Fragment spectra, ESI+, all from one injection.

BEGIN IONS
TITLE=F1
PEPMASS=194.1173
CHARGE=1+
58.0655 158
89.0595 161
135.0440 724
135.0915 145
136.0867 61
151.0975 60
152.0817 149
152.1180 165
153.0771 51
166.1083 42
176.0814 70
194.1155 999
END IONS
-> Neutral losses: C3H9N to 135.0440. By mass alone: 152.1180 C8H14N3+, 152.0817 C7H10N3O+, 136.0867 C7H10N3+, 135.0915 C8H11N2+, 89.0595 C4H9O2+, 58.0655 C3H8N+. Often a marker: 89.0595 (polyethylene glycol unit); isomers are possible. Tentative formulas, best first: C11H16NO2+, score 0.28. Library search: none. RT = 9.3 min

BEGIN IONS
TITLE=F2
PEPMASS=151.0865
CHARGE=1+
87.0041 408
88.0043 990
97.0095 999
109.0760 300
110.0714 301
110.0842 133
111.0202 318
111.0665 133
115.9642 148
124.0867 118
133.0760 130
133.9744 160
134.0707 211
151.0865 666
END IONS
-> Ion formula probably C8H11N2O+. RT = 9.4 min

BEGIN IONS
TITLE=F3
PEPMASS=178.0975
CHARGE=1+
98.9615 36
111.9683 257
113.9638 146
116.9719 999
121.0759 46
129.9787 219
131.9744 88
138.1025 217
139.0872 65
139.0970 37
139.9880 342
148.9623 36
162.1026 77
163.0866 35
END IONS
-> By mass alone: 139.0872 C7H11N2O+, 138.1025 C7H12N3+. No confident formula. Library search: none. RT = 9.4 min

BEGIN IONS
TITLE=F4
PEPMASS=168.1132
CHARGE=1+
59.0608 348 C2H7N2+ (loss of C6H7NO)
68.0495 71 C4H6N+ (loss of C4H8N2O)
86.0600 433 C4H8NO+ (loss of C4H6N2)
109.0760 689 C6H9N2+ (loss of C2H5NO)
110.0600 108 C6H8NO+ (loss of C2H6N2)
124.0871 287 C6H10N3+ (loss of C2H4O)
125.0821 999
125.0906 270
126.0661 392 C5H8N3O+ (loss of C3H6)
126.0775 467
126.0852 120
126.1026 379 C6H12N3+ (loss of C2H2O)
127.0865 284 C6H11N2O+ (loss of C2H3N)
168.1123 533 C8H14N3O+ precursor
END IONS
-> Likely formula C8H13N3O ([M+H]+, ion C8H14N3O+). RT = 9.4 min

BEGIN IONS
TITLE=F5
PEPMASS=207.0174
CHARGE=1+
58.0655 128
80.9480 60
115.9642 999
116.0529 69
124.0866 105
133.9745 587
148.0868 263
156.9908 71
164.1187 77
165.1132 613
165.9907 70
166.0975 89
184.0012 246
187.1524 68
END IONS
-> By mass alone: 58.0655 C3H8N+. No confident formula. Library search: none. RT = 9.4 min

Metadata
Species: Rattus norvegicus
Mass spectrometer: maXis
Material: feces
Method: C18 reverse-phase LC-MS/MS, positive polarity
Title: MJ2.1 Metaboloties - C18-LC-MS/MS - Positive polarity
